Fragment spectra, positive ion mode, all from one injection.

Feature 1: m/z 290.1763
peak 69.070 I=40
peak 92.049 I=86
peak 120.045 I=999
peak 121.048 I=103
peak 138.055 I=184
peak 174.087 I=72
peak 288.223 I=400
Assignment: Best ion formula, uncertain: C17H24NO3+. Eluted at 11.7 min.
Annotated peaks: m/z 69.070 C5H9+; m/z 92.049 C6H6N+; m/z 120.045 C7H6NO+; m/z 138.055 C7H8NO2+

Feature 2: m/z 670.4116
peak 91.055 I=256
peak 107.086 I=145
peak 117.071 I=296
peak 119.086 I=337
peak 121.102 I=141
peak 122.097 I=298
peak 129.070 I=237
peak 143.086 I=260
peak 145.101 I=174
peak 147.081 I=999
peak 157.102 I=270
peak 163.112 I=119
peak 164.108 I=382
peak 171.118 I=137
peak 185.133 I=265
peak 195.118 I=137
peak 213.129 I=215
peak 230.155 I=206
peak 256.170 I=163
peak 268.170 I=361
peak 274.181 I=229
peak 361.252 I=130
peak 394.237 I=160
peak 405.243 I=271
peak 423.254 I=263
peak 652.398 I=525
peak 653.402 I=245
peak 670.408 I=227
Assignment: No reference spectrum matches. Tentative formulas, best first: C35H61NO9P+ (100% of fragment height); C42H56NO6+ (95% of fragment height). The first would be C35H60NO9P as [M+H]+. Under C35H61NO9P+: assigned ions: 652.398 C35H59NO8P+, 405.243 C20H38O6P+, 394.237 C18H37NO6P+, 274.181 C17H24NO2+, 230.155 C15H20NO+, 213.129 C15H17O+, 195.118 C15H15+, 185.133 C14H17+, 171.118 C13H15+, 164.108 C10H14NO+, 163.112 C11H15O+, 157.102 C12H13+, 147.081 C10H11O+, 145.101 C11H13+, 143.086 C11H11+, 129.070 C10H9+, 122.097 C8H12N+, 121.102 C9H13+, 119.086 C9H11+, 117.071 C9H9+, 107.086 C8H11+, 91.055 C7H7+. Mass differences fit H2O to 652.398. Eluted at 11.7 min.

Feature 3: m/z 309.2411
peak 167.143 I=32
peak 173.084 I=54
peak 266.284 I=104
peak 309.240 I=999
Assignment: Best ion formula, uncertain: C19H33O3+. Another ion of the same compound would help confirm this. Eluted at 11.8 min.

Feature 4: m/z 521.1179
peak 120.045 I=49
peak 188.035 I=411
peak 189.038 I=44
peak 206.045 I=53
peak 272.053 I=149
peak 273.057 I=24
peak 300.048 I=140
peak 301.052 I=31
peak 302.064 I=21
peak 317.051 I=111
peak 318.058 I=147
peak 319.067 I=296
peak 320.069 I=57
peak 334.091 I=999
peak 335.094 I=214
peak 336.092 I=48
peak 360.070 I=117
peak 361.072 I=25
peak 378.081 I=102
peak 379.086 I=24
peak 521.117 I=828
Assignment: Best ion formula, uncertain: C30H21N2O5S+. Eluted at 12.0 min.
Annotated peaks: m/z 120.045 C7H6NO+; m/z 188.035 C10H6NO3+; m/z 206.045 C10H8NO4+; m/z 521.117 C30H21N2O5S+ (precursor)

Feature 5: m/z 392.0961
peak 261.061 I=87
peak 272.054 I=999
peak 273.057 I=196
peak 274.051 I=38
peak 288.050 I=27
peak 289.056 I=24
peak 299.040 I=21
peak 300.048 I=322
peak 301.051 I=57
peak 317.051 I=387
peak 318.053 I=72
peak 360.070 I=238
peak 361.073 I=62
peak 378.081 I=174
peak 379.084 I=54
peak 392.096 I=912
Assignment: Best ion formula, uncertain: C22H18NO4S+. Eluted at 12.1 min.
Annotated peaks: m/z 272.054 C18H10NS+; m/z 300.048 C19H10NOS+ (C3H8O3 lost); m/z 360.070 C21H14NO3S+ (CH4O lost); m/z 378.081 C21H16NO4S+ (CH2 lost); m/z 392.096 C22H18NO4S+ (precursor)
Candidates for C22H17NO4S [M+H]+, with the chance of each: COC(=O)C(C(=O)OC)c1cc2ccccc2cc1-c1nc2ccccc2s1 (0.09); dimethyl 1-dibenzothiophen-3-ylazepine-2,3-dicarboxylate, COC(=O)C1=C(C(=O)OC)N(c2ccc3c(c2)sc2ccccc23)C=CC=C1 (0.08); not listed (0.83)

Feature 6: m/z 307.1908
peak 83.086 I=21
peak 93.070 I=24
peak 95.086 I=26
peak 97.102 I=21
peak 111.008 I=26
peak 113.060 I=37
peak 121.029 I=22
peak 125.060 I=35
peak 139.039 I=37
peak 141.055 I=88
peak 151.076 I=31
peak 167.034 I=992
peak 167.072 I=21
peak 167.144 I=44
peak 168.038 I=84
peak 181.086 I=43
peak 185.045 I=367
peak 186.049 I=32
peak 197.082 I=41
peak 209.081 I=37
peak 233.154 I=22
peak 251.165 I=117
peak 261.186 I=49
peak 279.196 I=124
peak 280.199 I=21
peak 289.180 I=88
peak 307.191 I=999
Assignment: C18H27O4+; most likely C18H26O4 as [M+H]+. No structure assigned. Eluted at 12.1 min.
Annotated peaks: m/z 141.055 C7H9O3+; m/z 167.034 C8H7O4+; m/z 167.144 C11H19O+; m/z 181.086 C10H13O3+; m/z 197.082 C10H13O4+; m/z 251.165 C15H23O3+ (C3H4O lost); m/z 261.186 C17H25O2+ (CH2O2 lost); m/z 279.196 C17H27O3+ (CO lost); m/z 289.180 C18H25O3+ (H2O lost); m/z 307.191 C18H27O4+ (precursor)
Candidates for C18H26O4 [M+H]+, with the chance of each: 1-(2-hydroxy-5-propanoylfuran-3-yl)-2-methyldec-2-en-1-one, CCCCCCCC=C(C)C(=O)c1cc(C(=O)CC)oc1O (0.20); Iso-malleicyprol, CCCCCCCC=C(C)C(=O)c1cc(C2(O)CC2)oc1O (0.17); not listed (0.63)

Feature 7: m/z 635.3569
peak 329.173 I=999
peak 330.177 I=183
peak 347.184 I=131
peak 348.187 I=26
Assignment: Best ion formula, uncertain: C36H52NaO8+. Eluted at 12.1 min.

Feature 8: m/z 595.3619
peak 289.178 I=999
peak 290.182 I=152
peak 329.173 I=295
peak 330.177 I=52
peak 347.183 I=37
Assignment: C34H52NaO7+; most likely C34H52O7 as [M+Na]+. No structure assigned. Eluted at 12.1 min.
Candidates for C34H52O7 [M+Na]+, with the chance of each: CCCC(O)CCCCCCCc1cc(O)cc(O)c1C(=O)OC(CCC)CCCCCCc1cc(O)cc(O)c1 (in silico) (0.12); not listed (0.88)

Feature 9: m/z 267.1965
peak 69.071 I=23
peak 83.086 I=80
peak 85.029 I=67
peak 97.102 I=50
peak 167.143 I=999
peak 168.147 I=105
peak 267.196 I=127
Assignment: C16H27O3+; most likely C16H26O3 as [M+H]+. No structure assigned. Eluted at 12.1 min.
Annotated peaks: m/z 83.086 C6H11+; m/z 85.029 C4H5O2+; m/z 97.102 C7H13+; m/z 167.143 C11H19O+; m/z 267.196 C16H27O3+ (precursor)

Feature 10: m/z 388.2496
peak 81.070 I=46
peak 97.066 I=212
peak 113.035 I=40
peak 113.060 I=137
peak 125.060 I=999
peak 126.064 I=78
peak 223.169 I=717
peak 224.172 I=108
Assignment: Best ion formula, uncertain: C23H34NO4+. Eluted at 12.2 min.
Annotated peaks: m/z 81.070 C6H9+; m/z 97.066 C6H9O+; m/z 113.060 C6H9O2+; m/z 125.060 C7H9O2+; m/z 223.169 C14H23O2+

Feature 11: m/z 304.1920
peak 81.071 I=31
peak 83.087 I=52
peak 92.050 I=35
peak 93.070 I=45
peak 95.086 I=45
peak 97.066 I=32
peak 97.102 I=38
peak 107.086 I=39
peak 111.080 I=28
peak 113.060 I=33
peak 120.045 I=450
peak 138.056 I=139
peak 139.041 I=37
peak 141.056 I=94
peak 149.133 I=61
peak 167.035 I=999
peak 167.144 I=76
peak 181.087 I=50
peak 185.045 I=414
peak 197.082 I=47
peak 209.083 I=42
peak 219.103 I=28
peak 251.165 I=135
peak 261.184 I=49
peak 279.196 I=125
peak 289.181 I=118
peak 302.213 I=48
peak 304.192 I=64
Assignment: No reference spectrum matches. No confident formula. By mass alone: 149.133 C11H17+, 83.087 C6H11+. Eluted at 12.2 min.

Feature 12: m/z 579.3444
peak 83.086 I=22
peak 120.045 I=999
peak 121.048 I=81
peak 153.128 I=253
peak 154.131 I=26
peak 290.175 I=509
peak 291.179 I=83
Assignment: Best ion formula, uncertain: C34H47N2O6+. Eluted at 12.4 min.
Annotated peaks: m/z 120.045 C7H6NO+; m/z 153.128 C10H17O+; m/z 290.175 C17H24NO3+

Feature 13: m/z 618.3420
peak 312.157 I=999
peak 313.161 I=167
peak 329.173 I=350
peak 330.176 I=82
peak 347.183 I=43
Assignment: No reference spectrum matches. Tentative formulas, best first: C30H53NO10P+ (100% of fragment height). Eluted at 12.4 min.

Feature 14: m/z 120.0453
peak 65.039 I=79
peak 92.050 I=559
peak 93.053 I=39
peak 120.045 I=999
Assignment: Likely 2-Aminobenzoic acid, Nc1ccccc1C(=O)O or a close isomer (C7H7NO2, [M+H-H2O]+). Eluted at 12.4 min.
Annotated peaks: m/z 65.039 C5H5+ (C2HNO lost); m/z 92.050 C6H6N+ (CO lost); m/z 120.045 C7H6NO+ (precursor)
Candidates for C7H7NO2 [M+H-H2O]+, with the chance of each: 2-Aminobenzoic acid, Nc1ccccc1C(=O)O (0.47); not listed (0.53)

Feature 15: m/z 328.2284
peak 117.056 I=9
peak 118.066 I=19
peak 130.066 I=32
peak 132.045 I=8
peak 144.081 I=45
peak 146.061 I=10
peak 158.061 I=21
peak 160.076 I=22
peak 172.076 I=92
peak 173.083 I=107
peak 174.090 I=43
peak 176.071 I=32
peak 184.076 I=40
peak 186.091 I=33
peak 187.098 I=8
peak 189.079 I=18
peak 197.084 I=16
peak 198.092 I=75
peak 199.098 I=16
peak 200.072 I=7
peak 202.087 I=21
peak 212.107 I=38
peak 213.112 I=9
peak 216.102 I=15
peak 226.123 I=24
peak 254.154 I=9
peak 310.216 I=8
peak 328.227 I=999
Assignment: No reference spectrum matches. Tentative formulas, best first: C21H30NO2+ (100% of fragment height). The first would be C21H29NO2 as [M+H]+. Under C21H30NO2+: assigned ions: 310.216 C21H28NO+, 254.154 C17H20NO+, 226.123 C15H16NO+, 216.102 C13H14NO2+, 212.107 C14H14NO+, 202.087 C12H12NO2+, 200.072 C12H10NO2+, 198.092 C13H12NO+, 186.091 C12H12NO+, 184.076 C12H10NO+, 176.071 C10H10NO2+, 174.090 C11H12NO+, 172.076 C11H10NO+, 160.076 C10H10NO+, 158.061 C10H8NO+, 146.061 C9H8NO+, 144.081 C10H10N+, 132.045 C8H6NO+, 130.066 C9H8N+, 118.066 C8H8N+. Eluted at 12.4 min.

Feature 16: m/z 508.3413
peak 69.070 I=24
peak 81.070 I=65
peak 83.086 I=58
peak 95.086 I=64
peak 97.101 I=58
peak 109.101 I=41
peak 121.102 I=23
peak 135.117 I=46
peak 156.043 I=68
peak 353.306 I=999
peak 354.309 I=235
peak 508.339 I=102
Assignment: Best ion formula, uncertain: C25H51NO7P+. Likely class: Glycerophospholipids. Eluted at 12.5 min.
Annotated peaks: m/z 81.070 C6H9+; m/z 83.086 C6H11+; m/z 95.086 C7H11+; m/z 97.101 C7H13+; m/z 109.101 C8H13+; m/z 135.117 C10H15+; m/z 353.306 C22H41O3+; m/z 508.339 C25H51NO7P+ (precursor)

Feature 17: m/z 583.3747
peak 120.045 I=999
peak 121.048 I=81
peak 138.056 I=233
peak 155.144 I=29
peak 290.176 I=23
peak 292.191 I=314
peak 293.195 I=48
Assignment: Best ion formula, uncertain: C34H51N2O6+. Eluted at 12.6 min.
Annotated peaks: m/z 120.045 C7H6NO+; m/z 138.056 C7H8NO2+; m/z 292.191 C17H26NO3+
Candidates for C17H25NO3 [2M+H]+, with the chance of each: 2-(decanoylamino)benzoic acid, CCCCCCCCCC(=O)Nc1ccccc1C(=O)O (0.30); decanoyl 2-aminobenzoate, CCCCCCCCCC(=O)OC(=O)c1ccccc1N (0.06); not listed (0.64)

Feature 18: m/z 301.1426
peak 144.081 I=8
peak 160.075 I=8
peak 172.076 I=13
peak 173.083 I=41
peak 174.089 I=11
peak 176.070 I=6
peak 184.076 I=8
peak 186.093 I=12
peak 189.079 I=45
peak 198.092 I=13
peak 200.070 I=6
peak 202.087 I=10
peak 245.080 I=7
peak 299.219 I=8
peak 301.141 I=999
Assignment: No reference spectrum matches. No confident formula. Mass differences fit C4H8 to 245.080. Eluted at 12.6 min.

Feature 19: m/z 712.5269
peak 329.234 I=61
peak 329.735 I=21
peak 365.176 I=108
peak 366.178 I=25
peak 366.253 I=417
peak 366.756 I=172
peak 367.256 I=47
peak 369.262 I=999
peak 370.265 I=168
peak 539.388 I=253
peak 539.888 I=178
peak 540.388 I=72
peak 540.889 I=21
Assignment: Best ion formula, uncertain: C42H70N3O6+. Another ion of the same compound would help confirm this. Eluted at 12.8 min.
Annotated peaks: m/z 329.234 C18H33O5+; m/z 365.176 C23H25O4+; m/z 366.253 C23H32N3O+; m/z 539.388 C33H51N2O4+

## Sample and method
Source: Burkholderia
MS platform: impact
Preparation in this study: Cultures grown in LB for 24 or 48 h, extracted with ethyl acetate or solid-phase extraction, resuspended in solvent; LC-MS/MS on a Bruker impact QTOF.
Time: 24 h
Strain: Burkholderia multivorans CF-1
Extract: ethyl acetate
Medium: LB
Dataset: Burkholderia trimethoprim LB
Repository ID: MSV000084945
